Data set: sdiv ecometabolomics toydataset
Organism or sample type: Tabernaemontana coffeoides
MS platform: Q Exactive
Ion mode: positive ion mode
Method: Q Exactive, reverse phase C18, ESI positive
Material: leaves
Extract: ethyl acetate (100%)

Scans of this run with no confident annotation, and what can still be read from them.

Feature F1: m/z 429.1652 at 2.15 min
top, 50-100%	429.1642 [C22H25N2O7+ (precursor)]
high, 15-50%	176.0707 [C10H10NO2+],188.0707 [C11H10NO2+],215.0815 [C12H11N2O2+],226.1073 [C11H16NO4+]
mid, 4-15%	86.0608 [C4H8NO+],109.0652 [C7H9O+],124.0759 [C7H10NO+],153.0545 [C8H9O3+],166.0862 [C9H12NO2+],208.0967 [C11H14NO3+],231.0763 [C12H11N2O3+ loss of C10H14O4],243.0762 [C13H11N2O3+ loss of C9H14O4],411.1531
Which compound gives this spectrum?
C22H25N2O7+; most likely C22H24N2O7 as [M+H]+. No structure assigned.

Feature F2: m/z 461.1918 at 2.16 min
top, 50-100%	242.1019 [C11H16NO5+],443.1820 [C23H27N2O7+ loss of H2O],461.1921 [C23H29N2O8+ (precursor)]
high, 15-50%	179.0698,192.0650 [C10H10NO3+],218.0816 [C12H12NO3+],220.0971 [C12H14NO3+],401.1694
mid, 4-15%	121.0649 [C8H9O+],190.0862 [C11H12NO2+],226.1075 [C11H16NO4+],341.1483,354.1330,398.1580
What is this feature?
Tentative composition C23H29N2O8+.

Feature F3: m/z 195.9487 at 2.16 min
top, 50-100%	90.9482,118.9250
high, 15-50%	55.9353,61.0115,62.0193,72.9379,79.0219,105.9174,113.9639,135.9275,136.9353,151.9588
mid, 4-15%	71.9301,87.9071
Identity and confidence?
Reads as inorganic or metal-containing ion.

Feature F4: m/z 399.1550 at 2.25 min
top, 50-100%	160.0757 [C10H10NO+],399.1547 [C21H23N2O6+ (precursor)]
high, 15-50%	122.0969 [C8H12N+],148.0758 [C9H10NO+],158.0602 [C10H8NO+],208.0972 [C11H14NO3+ loss of C10H9NO3],293.1281 [C18H17N2O2+ loss of C3H6O4],381.1437 [C21H21N2O5+ loss of H2O]
mid, 4-15%	130.0651 [C9H8N+],132.0809 [C9H10N+],174.0917 [C11H12NO+],180.0661 [C9H10NO3+],309.1636,321.1246 [C19H17N2O3+ loss of C2H6O3]
What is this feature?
C21H23N2O6+; most likely C21H22N2O6 as [M+H]+. No structure assigned.

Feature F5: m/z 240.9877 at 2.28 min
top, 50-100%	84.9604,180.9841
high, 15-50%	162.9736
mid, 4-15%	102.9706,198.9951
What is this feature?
Reads as inorganic or metal-containing ion. A better scan would help confirm this.

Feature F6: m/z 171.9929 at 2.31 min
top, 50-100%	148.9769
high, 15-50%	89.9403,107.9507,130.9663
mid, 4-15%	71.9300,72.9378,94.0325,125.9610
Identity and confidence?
Reads as inorganic or metal-containing ion.

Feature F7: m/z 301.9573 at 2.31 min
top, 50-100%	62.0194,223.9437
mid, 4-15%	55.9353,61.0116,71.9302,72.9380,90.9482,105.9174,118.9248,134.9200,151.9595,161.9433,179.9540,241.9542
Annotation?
Reads as inorganic or metal-containing ion.

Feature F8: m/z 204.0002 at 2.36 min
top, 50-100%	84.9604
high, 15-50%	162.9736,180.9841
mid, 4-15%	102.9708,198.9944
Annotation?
Reads as inorganic or metal-containing ion.

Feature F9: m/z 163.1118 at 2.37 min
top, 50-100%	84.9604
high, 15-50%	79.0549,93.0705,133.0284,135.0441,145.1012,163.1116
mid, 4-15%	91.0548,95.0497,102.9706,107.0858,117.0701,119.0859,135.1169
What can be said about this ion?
The ion is C11H15O+.

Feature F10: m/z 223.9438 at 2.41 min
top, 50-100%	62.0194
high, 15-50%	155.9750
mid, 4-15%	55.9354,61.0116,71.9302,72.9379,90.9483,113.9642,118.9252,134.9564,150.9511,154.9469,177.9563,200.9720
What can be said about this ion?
Reads as inorganic or metal-containing ion.

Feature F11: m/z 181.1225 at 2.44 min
top, 50-100%	85.0291 [C4H5O2+ loss of C7H12]
high, 15-50%	71.0500 [C4H7O+ loss of C7H10O],84.9604,181.1225 [C11H17O2+ (precursor)]
mid, 4-15%	79.0549 [C6H7+ loss of C5H10O2],81.0707 [C6H9+ loss of C5H8O2],93.0705 [C7H9+ loss of C4H8O2],95.0862 [C7H11+ loss of C4H6O2],107.0861 [C8H11+ loss of C3H6O2],116.9723,121.1015,135.1170 [C10H15+ loss of CH2O2],139.1118 [C9H15O+ loss of C2H2O],163.1116 [C11H15O+ loss of H2O]
What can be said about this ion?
C11H17O2+; most likely C11H16O2 as [M+H]+. No structure assigned.

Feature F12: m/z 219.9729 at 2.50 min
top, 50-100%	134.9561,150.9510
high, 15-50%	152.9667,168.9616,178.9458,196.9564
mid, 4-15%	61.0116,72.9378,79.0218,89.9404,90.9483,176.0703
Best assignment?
Reads as inorganic or metal-containing ion.

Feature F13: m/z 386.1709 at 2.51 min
top, 50-100%	369.1443 [C20H21N2O5+ loss of NH3]
high, 15-50%	160.0756 [C10H10NO+],265.1335 [C17H17N2O+ loss of C3H7NO4]
mid, 4-15%	123.0443 [C7H7O2+],136.0756 [C8H10NO+],281.1285 [C17H17N2O2+ loss of C3H7NO3],309.1228 [C18H17N2O3+ loss of C2H7NO2]
Identity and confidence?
Tentative composition C20H24N3O5+.

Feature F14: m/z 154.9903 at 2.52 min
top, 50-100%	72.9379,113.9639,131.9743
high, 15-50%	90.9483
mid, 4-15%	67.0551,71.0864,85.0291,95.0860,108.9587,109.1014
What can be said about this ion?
Reads as inorganic or metal-containing ion.

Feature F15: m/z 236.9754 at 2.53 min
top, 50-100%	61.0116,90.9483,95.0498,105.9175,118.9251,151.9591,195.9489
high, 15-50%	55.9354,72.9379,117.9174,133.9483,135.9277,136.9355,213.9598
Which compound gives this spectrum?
Reads as inorganic or metal-containing ion.

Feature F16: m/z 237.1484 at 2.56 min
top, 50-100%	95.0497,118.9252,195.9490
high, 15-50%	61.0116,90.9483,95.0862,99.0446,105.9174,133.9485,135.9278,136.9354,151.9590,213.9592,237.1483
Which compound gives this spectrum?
C14H21O3+; most likely C14H20O3 as [M+H]+. No structure assigned. Much of the strong signal is not assigned to this ion.

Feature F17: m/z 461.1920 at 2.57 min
top, 50-100%	433.1969 [C22H29N2O7+ loss of CO],443.1814 [C23H27N2O7+ loss of H2O],461.1922 [C23H29N2O8+ (precursor)]
high, 15-50%	176.0708 [C10H10NO2+],180.0650,192.0655 [C10H10NO3+],208.0969 [C11H14NO3+],226.1075 [C11H16NO4+]
mid, 4-15%	136.0758 [C8H10NO+],166.0862 [C9H12NO2+],238.1060,373.1748,415.1865 [C22H27N2O6+ loss of CH2O2],444.1482
Annotation?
Tentative composition C23H29N2O8+. Another ion of the same compound would help confirm this.

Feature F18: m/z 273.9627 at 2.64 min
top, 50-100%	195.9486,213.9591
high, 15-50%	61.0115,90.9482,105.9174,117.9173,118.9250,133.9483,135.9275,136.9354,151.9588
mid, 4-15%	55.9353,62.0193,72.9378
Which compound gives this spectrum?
Reads as inorganic or metal-containing ion.

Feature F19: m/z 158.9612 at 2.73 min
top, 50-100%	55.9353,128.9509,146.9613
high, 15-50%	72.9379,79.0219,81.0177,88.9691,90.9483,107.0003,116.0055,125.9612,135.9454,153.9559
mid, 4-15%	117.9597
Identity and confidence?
Reads as inorganic or metal-containing ion.

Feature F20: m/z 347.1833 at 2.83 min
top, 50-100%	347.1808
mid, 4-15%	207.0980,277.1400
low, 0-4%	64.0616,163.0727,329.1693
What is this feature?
Ranked ion formulas (unconfirmed): C15H27N2O7+ (74% of fragment height). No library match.

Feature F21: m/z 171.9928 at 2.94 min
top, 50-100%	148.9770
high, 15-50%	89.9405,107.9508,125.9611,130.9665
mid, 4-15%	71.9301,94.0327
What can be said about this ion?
Reads as inorganic or metal-containing ion.

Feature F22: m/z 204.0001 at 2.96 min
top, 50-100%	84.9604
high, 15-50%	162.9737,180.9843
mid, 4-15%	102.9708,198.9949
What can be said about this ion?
Reads as inorganic or metal-containing ion.

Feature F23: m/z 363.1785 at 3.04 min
top, 50-100%	207.0995 [C10H16NaO3+ loss of C8H12O3],249.1099 [C12H18NaO4+ loss of C6H10O2],363.1783 [C18H28NaO6+ (precursor)]
high, 15-50%	135.0418 [C6H8NaO2+]
Identity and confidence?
Tentative composition C18H28NaO6+.

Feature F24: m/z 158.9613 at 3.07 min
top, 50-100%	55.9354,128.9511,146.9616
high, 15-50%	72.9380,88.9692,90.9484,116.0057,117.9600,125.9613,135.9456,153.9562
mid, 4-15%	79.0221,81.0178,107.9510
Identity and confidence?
Reads as inorganic or metal-containing ion.

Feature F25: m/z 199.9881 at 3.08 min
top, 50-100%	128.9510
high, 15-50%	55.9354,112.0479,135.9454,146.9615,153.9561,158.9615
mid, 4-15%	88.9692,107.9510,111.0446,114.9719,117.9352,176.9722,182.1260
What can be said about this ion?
Reads as inorganic or metal-containing ion.

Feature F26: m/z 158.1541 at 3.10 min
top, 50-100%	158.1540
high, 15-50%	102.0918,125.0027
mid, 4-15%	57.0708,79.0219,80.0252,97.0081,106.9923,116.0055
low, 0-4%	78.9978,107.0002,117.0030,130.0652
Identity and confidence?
C9H20NO+; most likely C9H19NO as [M+H]+. No structure assigned.

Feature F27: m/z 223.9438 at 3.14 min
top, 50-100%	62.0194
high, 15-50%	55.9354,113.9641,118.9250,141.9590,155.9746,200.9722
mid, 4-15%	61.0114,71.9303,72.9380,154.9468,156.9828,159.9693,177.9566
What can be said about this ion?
Reads as inorganic or metal-containing ion.

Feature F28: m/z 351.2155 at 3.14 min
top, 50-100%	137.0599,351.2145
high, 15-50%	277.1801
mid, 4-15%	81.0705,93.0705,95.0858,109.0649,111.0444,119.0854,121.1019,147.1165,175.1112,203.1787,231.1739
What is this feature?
Small ions: 95.0858 C7H11+, 93.0705 C7H9+, 81.0705 C6H9+. Ranked ion formulas (unconfirmed): C20H31O5+ (81% of fragment height). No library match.

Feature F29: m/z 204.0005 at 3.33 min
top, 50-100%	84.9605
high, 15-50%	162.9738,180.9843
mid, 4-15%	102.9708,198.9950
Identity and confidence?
Reads as inorganic or metal-containing ion.
